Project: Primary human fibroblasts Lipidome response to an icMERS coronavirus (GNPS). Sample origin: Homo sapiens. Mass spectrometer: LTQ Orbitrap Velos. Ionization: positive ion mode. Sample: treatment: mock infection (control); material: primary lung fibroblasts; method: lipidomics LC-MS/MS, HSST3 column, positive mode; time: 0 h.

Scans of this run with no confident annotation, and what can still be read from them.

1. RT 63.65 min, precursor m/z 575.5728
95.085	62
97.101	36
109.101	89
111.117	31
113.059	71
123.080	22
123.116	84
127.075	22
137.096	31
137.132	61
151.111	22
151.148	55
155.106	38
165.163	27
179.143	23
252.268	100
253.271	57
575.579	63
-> Ion formula probably C39H75O2+. Estimated probability 0.56.
Fragment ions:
- 95.085 = C7H11+
- 97.101 = C7H13+
- 109.101 = C8H13+
- 111.117 = C8H15+
- 113.059 = C6H9O2+
- 123.080 = C8H11O+
- 123.116 = C9H15+
- 127.075 = C7H11O2+
- 137.096 = C9H13O+
- 137.132 = C10H17+
- 151.111 = C10H15O+
- 151.148 = C11H19+
- 155.106 = C9H15O2+
- 165.163 = C12H21+
- 179.143 = C12H19O+
- 575.579 = C39H75O2+ precursor

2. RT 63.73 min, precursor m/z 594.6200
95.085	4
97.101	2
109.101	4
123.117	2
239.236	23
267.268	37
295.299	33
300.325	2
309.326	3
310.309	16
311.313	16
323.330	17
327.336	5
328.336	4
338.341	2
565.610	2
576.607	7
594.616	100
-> By mass alone: 123.117 C9H15+, 109.101 C8H13+, 97.101 C7H13+, 95.085 C7H11+.

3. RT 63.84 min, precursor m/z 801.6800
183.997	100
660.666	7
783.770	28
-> Ion formula probably C46H94N2O6P+. Some main peaks are unassigned, so the spectrum may be mixed.

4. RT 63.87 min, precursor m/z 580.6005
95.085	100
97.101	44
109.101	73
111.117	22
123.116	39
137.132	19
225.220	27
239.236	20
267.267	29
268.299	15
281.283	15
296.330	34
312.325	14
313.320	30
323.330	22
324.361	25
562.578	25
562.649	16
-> Ion formula probably C38H78NO2+. This scan alone may not settle the call. Estimated probability 0.71.
Fragment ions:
- 95.085 = C7H11+
- 97.101 = C7H13+
- 109.101 = C8H13+
- 111.117 = C8H15+
- 123.116 = C9H15+
- 137.132 = C10H17+
- 225.220 = C15H29O+
- 239.236 = C16H31O+
- 267.267 = C18H35O+
- 268.299 = C18H38N+
- 281.283 = C19H37O+
- 296.330 = C20H42N+
- 312.325 = C20H42NO+
- 323.330 = C22H43O+
- 324.361 = C22H46N+

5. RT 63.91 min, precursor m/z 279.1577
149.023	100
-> Tentatively Dibutyl phthalate, CCCCOC(=O)c1ccccc1C(=O)OCCCC or a related isomer (C16H22O4, [M+H]+). Class: Benzene and substituted derivatives. Estimated probability 0.52.
Candidates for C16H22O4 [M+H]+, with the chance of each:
- Dibutyl phthalate, CCCCOC(=O)c1ccccc1C(=O)OCCCC: 0.52
- Diisobutyl phthalate, CC(C)COC(=O)c1ccccc1C(=O)OCC(C)C: 0.07
- MEHP, CCCCC(CC)COC(=O)c1ccccc1C(=O)O: 0.05
- something else: 0.36
Fragment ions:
- 149.023 = C8H5O3+

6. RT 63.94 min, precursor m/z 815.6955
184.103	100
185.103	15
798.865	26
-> Ion formula probably C47H96N2O6P+. This scan alone may not settle the call.

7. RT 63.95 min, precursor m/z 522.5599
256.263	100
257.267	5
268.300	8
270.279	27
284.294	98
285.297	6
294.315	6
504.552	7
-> Tentatively N-heptadecyloctadecanamide, CCCCCCCCCCCCCCCCCNC(=O)CCCCCCCCCCCCCCCCC or a related isomer (C35H71NO, [M+H]+). Estimated probability 0.51.
Candidates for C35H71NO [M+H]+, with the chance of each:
- N-heptadecyloctadecanamide, CCCCCCCCCCCCCCCCCNC(=O)CCCCCCCCCCCCCCCCC: 0.23
- CCCCCCCCCCCCCCCCCCCNC(=O)CCCCCCCCCCCCCCC (in silico): 0.13
- N-octadecylheptadecanamide, CCCCCCCCCCCCCCCCCCNC(=O)CCCCCCCCCCCCCCCC: 0.03
- something else: 0.61
Fragment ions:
- 256.263 = C16H34NO+
- 268.300 = C18H38N+
- 270.279 = C17H36NO+
- 284.294 = C18H38NO+
- 294.315 = C20H40N+

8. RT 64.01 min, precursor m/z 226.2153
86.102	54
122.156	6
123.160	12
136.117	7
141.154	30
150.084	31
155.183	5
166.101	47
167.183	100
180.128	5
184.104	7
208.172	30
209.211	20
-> Ion formula probably C14H28NO+. This scan alone may not settle the call. Some main peaks are unassigned, so the spectrum may be mixed.

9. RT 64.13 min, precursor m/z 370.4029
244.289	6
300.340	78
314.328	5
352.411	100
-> Composition C24H52NO+; not identified further. This scan alone may not settle the call.

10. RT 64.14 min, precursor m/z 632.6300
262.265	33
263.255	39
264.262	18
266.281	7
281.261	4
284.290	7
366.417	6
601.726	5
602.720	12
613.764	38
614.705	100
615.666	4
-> Composition C42H82NO2+; not identified further. This scan alone may not settle the call.

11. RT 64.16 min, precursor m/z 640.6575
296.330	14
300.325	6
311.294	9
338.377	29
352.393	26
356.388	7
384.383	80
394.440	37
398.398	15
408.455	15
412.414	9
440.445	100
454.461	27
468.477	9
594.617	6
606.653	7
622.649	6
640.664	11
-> Ion formula probably C41H86NO3+. Estimated probability 0.82.
Fragment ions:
- 296.330 = C20H42N+
- 300.325 = C19H42NO+
- 311.294 = C20H39O2+
- 338.377 = C23H48N+
- 352.393 = C24H50N+
- 356.388 = C23H50NO+
- 384.383 = C24H50NO2+
- 394.440 = C27H56N+
- 398.398 = C25H52NO2+
- 408.455 = C28H58N+
- 412.414 = C26H54NO2+
- 440.445 = C28H58NO2+
- 454.461 = C29H60NO2+
- 468.477 = C30H62NO2+
- 594.617 = C39H80NO2+
- 622.649 = C41H84NO2+
- 640.664 = C41H86NO3+ precursor

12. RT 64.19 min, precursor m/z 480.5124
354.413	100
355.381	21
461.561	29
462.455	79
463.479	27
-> Ion formula probably C32H66NO+.

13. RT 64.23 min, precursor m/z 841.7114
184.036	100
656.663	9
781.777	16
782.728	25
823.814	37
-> C49H98N2O6P+; most likely C49H97N2O6P as [M+H]+. No structure assigned. This scan alone may not settle the call. Estimated probability 0.81.
Fragment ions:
- 184.036 = C4H11NO5P+

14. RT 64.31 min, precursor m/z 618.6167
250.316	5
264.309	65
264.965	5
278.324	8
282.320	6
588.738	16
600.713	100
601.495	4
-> Composition C41H80NO2+; not identified further. This scan alone may not settle the call. Some main peaks are unassigned, so the spectrum may be mixed.

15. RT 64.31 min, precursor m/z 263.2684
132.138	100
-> Ion formula probably C14H35N2O2+. Estimated probability 0.74.
Fragment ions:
- 132.138 = C7H18NO+

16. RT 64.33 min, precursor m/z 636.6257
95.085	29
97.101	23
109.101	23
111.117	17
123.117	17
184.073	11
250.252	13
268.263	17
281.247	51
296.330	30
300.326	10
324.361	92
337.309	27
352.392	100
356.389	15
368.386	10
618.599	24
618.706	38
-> Likely the lipid Cer 41:1;O2 (C41H81NO3, [M+H]+). Estimated probability 0.82.
Fragment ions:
- 95.085 = C7H11+
- 97.101 = C7H13+
- 109.101 = C8H13+
- 111.117 = C8H15+
- 123.117 = C9H15+
- 250.252 = C17H32N+
- 268.263 = C17H34NO+
- 281.247 = C18H33O2+
- 296.330 = C20H42N+
- 300.326 = C19H42NO+
- 324.361 = C22H46N+
- 337.309 = C22H41O2+
- 352.392 = C24H50N+
- 356.389 = C23H50NO+
- 368.386 = C24H50NO+

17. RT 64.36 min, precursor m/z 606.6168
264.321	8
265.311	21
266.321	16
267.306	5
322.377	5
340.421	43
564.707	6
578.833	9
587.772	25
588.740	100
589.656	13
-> Composition C40H80NO2+; not identified further. This scan alone may not settle the call.

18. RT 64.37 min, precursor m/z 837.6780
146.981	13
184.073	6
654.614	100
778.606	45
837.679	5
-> Likely the lipid SM 42:1;O2 (C47H95N2O6P, [M+Na]+). Estimated probability 0.83.
Fragment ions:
- 146.981 = C2H5NaO4P+
- 778.606 = C44H86NNaO6P+
- 837.679 = C47H95N2NaO6P+ precursor

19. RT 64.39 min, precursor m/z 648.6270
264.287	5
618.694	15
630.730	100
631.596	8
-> Likely inorganic or metal-containing ion. Estimated probability 0.80.

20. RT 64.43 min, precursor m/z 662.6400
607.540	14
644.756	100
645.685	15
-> Composition C43H84NO3+; not identified further. This scan alone may not settle the call. Some main peaks are unassigned, so the spectrum may be mixed.

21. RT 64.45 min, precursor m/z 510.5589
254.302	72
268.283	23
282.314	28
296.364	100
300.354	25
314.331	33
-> Composition C34H72NO+; not identified further. This scan alone may not settle the call.

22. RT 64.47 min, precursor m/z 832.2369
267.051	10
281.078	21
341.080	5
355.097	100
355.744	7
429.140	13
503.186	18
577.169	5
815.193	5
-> Likely siloxane background ion. This scan alone may not settle the call. Estimated probability 0.93.

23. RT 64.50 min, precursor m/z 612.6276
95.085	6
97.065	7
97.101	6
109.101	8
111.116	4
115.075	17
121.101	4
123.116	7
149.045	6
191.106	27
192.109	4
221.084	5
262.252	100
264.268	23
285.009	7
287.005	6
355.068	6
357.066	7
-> By mass alone: 123.116 C9H15+, 109.101 C8H13+, 97.101 C7H13+, 95.085 C7H11+. Candidate ion formulas, none certain: C39H82NO3+ (score 0.34, explains 70%).

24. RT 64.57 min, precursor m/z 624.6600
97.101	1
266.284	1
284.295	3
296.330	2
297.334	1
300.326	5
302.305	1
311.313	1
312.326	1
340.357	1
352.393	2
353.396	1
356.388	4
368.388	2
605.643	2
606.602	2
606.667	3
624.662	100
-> Likely inorganic or metal-containing ion. This scan alone may not settle the call. Estimated probability 0.78.

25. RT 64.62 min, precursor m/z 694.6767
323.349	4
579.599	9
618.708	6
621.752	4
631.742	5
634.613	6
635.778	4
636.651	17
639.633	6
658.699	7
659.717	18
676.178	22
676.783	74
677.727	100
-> Likely inorganic or metal-containing ion. Estimated probability 0.65.
